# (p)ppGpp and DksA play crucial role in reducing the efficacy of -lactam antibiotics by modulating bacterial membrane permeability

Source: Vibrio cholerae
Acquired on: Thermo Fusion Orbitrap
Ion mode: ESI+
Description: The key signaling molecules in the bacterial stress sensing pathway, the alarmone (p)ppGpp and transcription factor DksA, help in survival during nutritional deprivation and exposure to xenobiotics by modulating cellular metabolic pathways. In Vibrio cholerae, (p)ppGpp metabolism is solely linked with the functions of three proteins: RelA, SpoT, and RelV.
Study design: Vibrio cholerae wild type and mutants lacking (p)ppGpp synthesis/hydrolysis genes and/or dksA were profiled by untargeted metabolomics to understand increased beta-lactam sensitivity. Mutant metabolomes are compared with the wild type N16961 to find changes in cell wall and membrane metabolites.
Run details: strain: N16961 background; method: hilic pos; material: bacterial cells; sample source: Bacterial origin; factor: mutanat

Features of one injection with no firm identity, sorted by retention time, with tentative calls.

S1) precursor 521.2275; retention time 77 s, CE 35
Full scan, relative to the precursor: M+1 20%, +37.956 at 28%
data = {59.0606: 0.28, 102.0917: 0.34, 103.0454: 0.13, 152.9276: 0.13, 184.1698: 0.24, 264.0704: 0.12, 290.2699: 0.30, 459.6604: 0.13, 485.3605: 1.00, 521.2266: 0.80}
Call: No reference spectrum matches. Formula: undetermined.

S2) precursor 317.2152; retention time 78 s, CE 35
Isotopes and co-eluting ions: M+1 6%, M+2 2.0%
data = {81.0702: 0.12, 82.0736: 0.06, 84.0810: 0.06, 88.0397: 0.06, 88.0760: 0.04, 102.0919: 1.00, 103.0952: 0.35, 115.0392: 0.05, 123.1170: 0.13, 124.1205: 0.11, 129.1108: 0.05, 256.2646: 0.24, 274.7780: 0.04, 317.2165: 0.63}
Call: Tentatively COC(=O)CCC(=O)OCCN1C(C)(C)CC(O)CC1(C)C or a related isomer (C16H29NO5, [M+H]+). What was isolated is the M+1 isotope of that ion. (p = 0.51)

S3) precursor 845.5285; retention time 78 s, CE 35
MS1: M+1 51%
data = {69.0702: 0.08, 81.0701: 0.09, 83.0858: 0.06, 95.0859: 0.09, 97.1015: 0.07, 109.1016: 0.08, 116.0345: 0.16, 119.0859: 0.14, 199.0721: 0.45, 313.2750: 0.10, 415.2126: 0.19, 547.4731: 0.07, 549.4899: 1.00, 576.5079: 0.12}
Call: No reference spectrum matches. Formula: undetermined.

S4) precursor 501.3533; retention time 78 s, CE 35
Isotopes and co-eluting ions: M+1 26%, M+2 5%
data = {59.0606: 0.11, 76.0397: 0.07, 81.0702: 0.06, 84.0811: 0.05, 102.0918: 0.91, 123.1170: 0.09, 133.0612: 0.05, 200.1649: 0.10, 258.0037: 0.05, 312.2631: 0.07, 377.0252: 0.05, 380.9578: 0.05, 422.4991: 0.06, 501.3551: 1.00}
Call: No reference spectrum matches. Formula candidates: C26H49N2O7+ (64% of fragment height). Under C26H49N2O7+: fragments: 200.1649 C11H22NO2+, 133.0612 C4H9N2O3+, 123.1170 C9H15+, 102.0918 C5H12NO+, 84.0811 C5H10N+, 81.0702 C6H9+, 76.0397 C2H6NO2+, 59.0606 C2H7N2+.

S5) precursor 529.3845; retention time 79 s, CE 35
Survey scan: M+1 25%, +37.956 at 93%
data = {76.0397: (0.48, "C2H6NO2+"), 81.0702: (0.10, "C6H9+"), 87.0555: (0.14, "C3H7N2O+"), 102.0916: (0.18, "C5H12NO+"), 115.0505: (0.13, "C4H7N2O2+"), 133.0613: (0.68, "C4H9N2O3+"), 146.1181: (0.26, "C7H16NO2+"), 163.1484: (0.12, "C12H19+"), 181.1591: (0.30, "C12H21O+"), 184.1701: (0.10, "C11H22NO+"), 199.1701: (0.11, "C12H23O2+"), 238.1811: (0.19, "C14H24NO2+"), 331.2232: (0.10, "C16H31N2O5+"), 529.3869: (1.00, "precursor")}
Call: Ion C28H53N2O7+, likely [M+H]+ of C28H52N2O7; structure open. This scan alone may not settle the call. (p = 0.87)

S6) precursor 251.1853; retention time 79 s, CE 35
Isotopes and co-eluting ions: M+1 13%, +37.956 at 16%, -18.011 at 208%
data = {57.0337: (0.14, "C3H5O+"), 58.0372: 0.05, 59.0495: (1.00, "C3H7O+"), 73.0585: 0.04, 87.0534: 0.05, 117.0912: (0.05, "C6H13O2+"), 139.9273: 0.05, 149.9679: 0.05, 149.9759: 0.06, 149.9927: 0.09, 150.0009: 0.05, 150.0089: 0.06, 174.0399: 0.05}
Call: [M+H]+ of C12H26O5; best candidate, uncertain: Tetrapropylene glycol, CC(O)COC(C)COC(C)COC(C)CO. This scan alone may not settle the call. (p = 0.62).
Ranked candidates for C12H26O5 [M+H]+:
62% Tetrapropylene glycol, CC(O)COC(C)COC(C)COC(C)CO
6% CC(O)COC(C)COCC(C)OCC(C)O
3% CCC(O)OC(C)COCC(C)OC(O)CC
29% something else

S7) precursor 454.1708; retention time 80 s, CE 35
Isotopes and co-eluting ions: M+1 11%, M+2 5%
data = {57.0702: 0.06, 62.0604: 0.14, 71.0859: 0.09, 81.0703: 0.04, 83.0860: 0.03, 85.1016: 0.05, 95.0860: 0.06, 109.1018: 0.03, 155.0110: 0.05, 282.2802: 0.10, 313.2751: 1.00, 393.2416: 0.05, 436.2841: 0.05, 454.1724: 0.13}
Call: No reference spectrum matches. Formula: undetermined.

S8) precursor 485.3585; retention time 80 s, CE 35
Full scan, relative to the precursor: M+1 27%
data = {81.0704: (0.03, "C6H9+"), 84.0812: (0.06, "C5H10N+ tetrahydropyridinium (piperidine type)"), 102.0920: (0.80, "C5H12NO+"), 123.1174: (0.07, "C9H15+"), 128.1075: (0.06, "C7H14NO+"), 184.1703: (0.10, "C11H22NO+"), 202.1082: 0.02, 302.1974: (0.10, "C15H28NO5+"), 313.2747: 0.02, 485.3605: (1.00, "precursor")}
Call: [M+H]+ of C26H48N2O6, probably CC1(C)CC(OC(=O)CCC(=O)OC2CC(C)(C)N(CCO)C(C)(C)C2)CC(C)(C)N1CCO. Class: Piperidines. (p = 0.72).
Ranked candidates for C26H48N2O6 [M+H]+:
72% CC1(C)CC(OC(=O)CCC(=O)OC2CC(C)(C)N(CCO)C(C)(C)C2)CC(C)(C)N1CCO
4% CCON1C(C)(C)CC(OC(=O)CCC(=O)OC2CC(C)(C)N(OCC)C(C)(C)C2)CC1(C)C
24% something else

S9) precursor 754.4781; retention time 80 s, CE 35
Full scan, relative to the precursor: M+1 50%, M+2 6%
data = {67.0546: 0.01, 81.0702: 0.02, 136.9406: 0.06, 161.9723: (0.04, "C2H6KNO3P+"), 179.9829: (0.59, "C2H8KNO4P+"), 208.0668: 0.02, 232.0611: 0.01, 362.0246: 0.01, 379.9055: 0.01, 514.1288: 0.02, 575.5071: (0.03, "C37H67O4+"), 613.4622: (0.07, "C37H66KO4+"), 711.4382: (0.27, "C37H69KO8P+"), 754.4813: (1.00, "precursor")}
Call: Tentative composition C39H74KNO8P+. Another ion of the same compound would help confirm this. (p = 0.54)

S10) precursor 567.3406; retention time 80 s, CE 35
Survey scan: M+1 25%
data = {63.9486: 0.14, 89.0601: 0.14, 102.0918: (0.30, "C5H12NO+"), 112.9076: 0.12, 177.1126: 0.14, 202.9108: 0.13, 280.1228: 0.13, 356.2817: (0.13, "C20H38NO4+"), 420.6804: 0.14, 485.3614: (0.45, "C26H49N2O6+"), 519.9716: 0.14, 529.3862: 0.17, 567.3428: (1.00, "precursor")}
Call: Ion C28H52KN2O7+, likely [M+K]+ of C28H52N2O7; structure open. Another ion of the same compound would help confirm this. (p = 0.76)

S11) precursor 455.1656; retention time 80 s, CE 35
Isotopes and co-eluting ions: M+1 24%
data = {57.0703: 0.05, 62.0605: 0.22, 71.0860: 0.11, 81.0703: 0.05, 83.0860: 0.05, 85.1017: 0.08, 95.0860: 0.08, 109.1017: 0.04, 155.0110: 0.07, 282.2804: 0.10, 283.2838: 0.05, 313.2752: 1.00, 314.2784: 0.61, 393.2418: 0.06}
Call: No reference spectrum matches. Formula: undetermined.

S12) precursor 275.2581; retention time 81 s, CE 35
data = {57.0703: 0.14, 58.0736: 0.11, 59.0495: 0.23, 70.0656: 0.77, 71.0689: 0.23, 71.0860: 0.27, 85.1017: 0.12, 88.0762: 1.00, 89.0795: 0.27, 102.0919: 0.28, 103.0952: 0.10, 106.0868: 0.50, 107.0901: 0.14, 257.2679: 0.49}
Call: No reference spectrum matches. Formula: undetermined. The spectrum may be mixed.

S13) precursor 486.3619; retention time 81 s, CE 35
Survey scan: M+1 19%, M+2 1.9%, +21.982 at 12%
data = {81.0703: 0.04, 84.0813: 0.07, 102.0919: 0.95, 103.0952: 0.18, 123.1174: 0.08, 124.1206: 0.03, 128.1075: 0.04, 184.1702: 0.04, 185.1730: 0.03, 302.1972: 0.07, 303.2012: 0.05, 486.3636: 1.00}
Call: [M+H]+ of C26H48N2O6; best candidate, uncertain: CC1(C)CC(OC(=O)CCC(=O)OC2CC(C)(C)N(CCO)C(C)(C)C2)CC(C)(C)N1CCO. What was isolated is the M+1 isotope of that ion. (p = 0.67)

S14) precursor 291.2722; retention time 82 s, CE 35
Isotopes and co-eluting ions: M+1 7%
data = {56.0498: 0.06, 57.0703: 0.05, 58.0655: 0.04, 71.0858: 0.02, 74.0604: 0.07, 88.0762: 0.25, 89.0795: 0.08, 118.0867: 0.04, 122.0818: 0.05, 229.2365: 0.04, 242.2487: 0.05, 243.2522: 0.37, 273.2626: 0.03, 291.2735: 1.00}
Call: Tentative composition C16H36NO3+. What was isolated is the M+1 isotope of that ion. (p = 0.90)

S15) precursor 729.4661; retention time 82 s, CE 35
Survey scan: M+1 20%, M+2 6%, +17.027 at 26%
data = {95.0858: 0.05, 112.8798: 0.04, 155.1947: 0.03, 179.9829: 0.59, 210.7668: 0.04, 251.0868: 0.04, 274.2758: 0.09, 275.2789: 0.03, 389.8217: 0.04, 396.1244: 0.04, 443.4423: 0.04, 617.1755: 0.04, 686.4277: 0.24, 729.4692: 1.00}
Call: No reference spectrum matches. Formula candidates: C34H70N2O12P+ (51% of fragment height).

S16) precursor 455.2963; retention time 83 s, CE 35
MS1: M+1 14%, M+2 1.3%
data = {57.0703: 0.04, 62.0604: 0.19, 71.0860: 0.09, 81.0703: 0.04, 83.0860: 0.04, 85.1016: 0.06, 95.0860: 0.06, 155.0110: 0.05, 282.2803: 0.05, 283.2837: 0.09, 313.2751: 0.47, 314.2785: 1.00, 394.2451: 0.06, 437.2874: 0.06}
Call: The ion is C21H45NO7P+. What was isolated is the M+1 isotope of that ion.

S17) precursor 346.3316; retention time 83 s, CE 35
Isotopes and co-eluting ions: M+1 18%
data = {57.0702: (0.03, "C4H9+"), 58.0655: 0.01, 70.0656: (0.09, "C4H8N+"), 71.0859: (0.02, "C5H11+"), 85.1018: 0.01, 88.0762: (0.13, "C4H10NO+"), 102.0919: (0.13, "C5H12NO+"), 284.2959: (0.38, "C18H38NO+"), 328.3222: (0.03, "C20H42NO2+"), 346.3330: (1.00, "precursor")}
Call: Tentatively 2-[2-(2-hydroxyethoxy)ethyl-tetradecylamino]ethanol, CCCCCCCCCCCCCCN(CCO)CCOCCO or a related isomer (C20H43NO3, [M+H]+). (p = 0.54).
Ranked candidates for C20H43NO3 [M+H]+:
54% 2-[2-(2-hydroxyethoxy)ethyl-tetradecylamino]ethanol, CCCCCCCCCCCCCCN(CCO)CCOCCO
46% something else

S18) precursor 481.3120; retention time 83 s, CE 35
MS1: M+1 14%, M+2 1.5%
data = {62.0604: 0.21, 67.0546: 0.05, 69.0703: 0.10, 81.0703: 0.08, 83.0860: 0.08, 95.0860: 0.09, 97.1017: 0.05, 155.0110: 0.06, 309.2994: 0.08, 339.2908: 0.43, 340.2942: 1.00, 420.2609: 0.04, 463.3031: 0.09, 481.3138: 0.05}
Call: The ion is C23H47NO7P+. What was isolated is the M+1 isotope of that ion.

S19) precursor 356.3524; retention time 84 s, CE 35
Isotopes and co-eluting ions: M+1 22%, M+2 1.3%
data = {55.0546: (0.04, "C4H7+"), 57.0703: (0.01, "C4H9+"), 69.0703: (0.04, "C5H9+"), 70.0656: (0.07, "C4H8N+"), 83.0860: (0.02, "C6H11+"), 88.0762: (0.10, "C4H10NO+"), 97.1016: (0.01, "C7H13+"), 102.0919: (0.03, "C5H12NO+"), 106.0868: (0.05, "C4H12NO2+"), 114.0916: (0.01, "C6H12NO+"), 312.3270: (0.01, "C20H42NO+"), 338.3434: (0.05, "C22H44NO+"), 340.2614: 0.01, 356.3539: (1.00, "precursor")}
Call: Likely n-oleyldiethanolamine, CCCCCCCCC=CCCCCCCCCN(CCO)CCO or a close isomer (C22H45NO2, [M+H]+). (p = 0.72).
Ranked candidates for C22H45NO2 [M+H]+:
72% n-oleyldiethanolamine, CCCCCCCCC=CCCCCCCCCN(CCO)CCO
28% something else

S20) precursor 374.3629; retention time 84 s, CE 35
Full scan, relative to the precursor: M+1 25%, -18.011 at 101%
data = {57.0703: (0.02, "C4H9+"), 59.0607: 0.01, 70.0656: (0.07, "C4H8N+"), 71.0859: 0.01, 88.0762: (0.13, "C4H10NO+"), 102.0919: (0.07, "C5H12NO+"), 312.3274: (0.38, "C20H42NO+"), 356.3537: (0.03, "C22H46NO2+"), 374.3644: (1.00, "precursor")}
Call: Tentatively 2-[hexadecyl-[2-(2-hydroxyethoxy)ethyl]amino]ethanol, CCCCCCCCCCCCCCCCN(CCO)CCOCCO or a related isomer (C22H47NO3, [M+H]+). (p = 0.61).
Ranked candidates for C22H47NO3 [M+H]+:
61% 2-[hexadecyl-[2-(2-hydroxyethoxy)ethyl]amino]ethanol, CCCCCCCCCCCCCCCCN(CCO)CCOCCO
39% something else

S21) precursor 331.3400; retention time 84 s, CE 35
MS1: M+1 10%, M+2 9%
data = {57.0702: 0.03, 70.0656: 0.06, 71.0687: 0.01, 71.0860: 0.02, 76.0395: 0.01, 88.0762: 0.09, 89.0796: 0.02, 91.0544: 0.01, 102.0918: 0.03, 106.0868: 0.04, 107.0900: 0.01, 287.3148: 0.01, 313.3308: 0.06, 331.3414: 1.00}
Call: The ion is C20H44NO2+. What was isolated is the M+1 isotope of that ion. (p = 0.92)

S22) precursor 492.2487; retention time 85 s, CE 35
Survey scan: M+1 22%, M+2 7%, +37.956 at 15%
data = {161.9720: (0.03, "C2H6KNO3P+"), 179.9829: (0.05, "C2H8KNO4P+"), 181.9807: 0.01, 313.2747: 0.01, 431.1990: (0.07, "C19H37KO6P+"), 449.2085: (0.46, "C19H39KO7P+"), 474.2395: 0.01, 492.2510: (1.00, "precursor")}
Call: A weak lead: LPE 16:0, C21H44NO7P, [M+K]+. Another ion of the same compound would help confirm this. (p = 0.66)

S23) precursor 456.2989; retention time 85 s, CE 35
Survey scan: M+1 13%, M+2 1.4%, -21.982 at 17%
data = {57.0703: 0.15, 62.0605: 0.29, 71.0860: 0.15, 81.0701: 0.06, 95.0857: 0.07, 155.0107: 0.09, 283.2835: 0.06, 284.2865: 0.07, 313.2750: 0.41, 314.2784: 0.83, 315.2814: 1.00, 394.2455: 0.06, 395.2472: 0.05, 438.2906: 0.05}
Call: A weak lead: LPE 16:0, C21H44NO7P, [M+H]+. What was isolated is the M+2 isotope of that ion. (p = 0.52)

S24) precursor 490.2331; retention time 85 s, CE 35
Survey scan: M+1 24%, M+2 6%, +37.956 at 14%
data = {99.0443: (0.10, "C5H7O2+"), 136.9400: 0.04, 161.9720: (0.03, "C2H6KNO3P+"), 178.0945: 0.02, 179.9830: (0.25, "C2H8KNO4P+"), 196.1534: 0.02, 215.1032: 0.02, 220.9998: 0.03, 311.2603: (0.02, "C19H35O3+"), 367.2505: 0.03, 395.1971: (0.03, "C16H37KO6P+"), 429.1820: (0.06, "C19H35KO6P+"), 447.1922: (0.55, "C19H37KO7P+"), 490.2350: (1.00, "precursor")}
Call: A weak lead: LPE 16:1, C21H42NO7P, [M+K]+. Another ion of the same compound would help confirm this. (p = 0.53)

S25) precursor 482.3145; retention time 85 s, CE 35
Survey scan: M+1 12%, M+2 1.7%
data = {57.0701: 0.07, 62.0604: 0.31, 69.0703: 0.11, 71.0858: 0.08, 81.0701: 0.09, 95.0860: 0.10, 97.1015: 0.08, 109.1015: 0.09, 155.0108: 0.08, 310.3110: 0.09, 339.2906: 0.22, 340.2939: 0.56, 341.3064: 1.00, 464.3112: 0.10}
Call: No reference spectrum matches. Formula: undetermined.

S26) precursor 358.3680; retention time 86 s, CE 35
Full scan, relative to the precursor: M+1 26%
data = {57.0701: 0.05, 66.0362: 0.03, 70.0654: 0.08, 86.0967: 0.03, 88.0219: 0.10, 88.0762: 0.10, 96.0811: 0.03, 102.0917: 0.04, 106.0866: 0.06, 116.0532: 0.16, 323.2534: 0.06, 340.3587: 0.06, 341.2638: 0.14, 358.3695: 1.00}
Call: Tentative composition C22H48NO2+.

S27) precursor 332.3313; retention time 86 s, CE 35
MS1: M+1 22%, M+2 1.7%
data = {53.9010: 0.08, 58.0653: (0.29, "C3H8N+"), 75.9383: 0.07, 83.8747: 0.07, 83.9871: 0.08, 88.0759: 0.10, 91.0548: (0.99, "C7H7+"), 121.8451: 0.07, 149.9948: 0.08, 220.2306: 0.07, 236.9326: 0.08, 240.2693: (0.30, "C16H34N+"), 314.3327: 0.09, 332.3326: (1.00, "precursor")}
Call: [M]+ of C23H42N: Benzyl-dimethyl-tetradecylammonium, CCCCCCCCCCCCCC[N+](C)(C)Cc1ccccc1, or an isomer much like it. Class: Benzene and substituted derivatives. This scan alone may not settle the call. (p = 0.91).
Ranked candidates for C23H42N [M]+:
91% Benzyl-dimethyl-tetradecylammonium, CCCCCCCCCCCCCC[N+](C)(C)Cc1ccccc1
9% something else

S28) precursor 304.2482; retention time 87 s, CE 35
data = {52.0431: 0.14, 57.0701: (0.21, "C4H9+"), 58.0653: 0.30, 69.0702: (0.33, "C5H9+"), 70.0654: 0.26, 88.0760: 0.57, 91.0547: (0.90, "C7H7+"), 106.0870: 0.16, 111.1170: (0.40, "C8H15+"), 112.8962: 0.32, 183.1748: (0.42, "C12H23O+"), 212.2376: (0.20, "C14H30N+"), 256.2276: (0.36, "C15H30NO2+"), 304.2492: (1.00, "precursor")}
Call: Tentative composition C16H34NO4+. The call may need more than this one scan. (p = 0.84) The spectrum may be mixed.

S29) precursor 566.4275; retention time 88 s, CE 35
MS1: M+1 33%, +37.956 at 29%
data = {96.0813: (0.07, "C6H10N+"), 113.1080: (0.04, "C6H13N2+"), 114.0919: (0.29, "C6H12NO+"), 209.1657: (0.24, "C12H21N2O+"), 226.1921: (0.09, "C12H24N3O+"), 227.1761: (0.03, "C12H23N2O2+"), 228.1601: (0.09, "C12H22NO3+"), 322.2504: (0.13, "C18H32N3O2+"), 339.2772: (0.03, "C18H35N4O2+"), 341.2449: (0.03, "C18H33N2O4+"), 435.3348: (0.11, "C24H43N4O3+"), 453.3433: 0.04, 548.4192: (0.23, "C30H54N5O4+"), 566.4299: (1.00, "precursor")}
Call: [M+H]+ of C30H55N5O5; best candidate, uncertain: O=C1CCCCCNC(=O)CCCCCNC(=O)CCCCCNC(=O)CCCCCNC(=O)CCCCCN1. (p = 0.58).
Ranked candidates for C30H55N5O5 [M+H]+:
58% O=C1CCCCCNC(=O)CCCCCNC(=O)CCCCCNC(=O)CCCCCNC(=O)CCCCCN1
42% something else
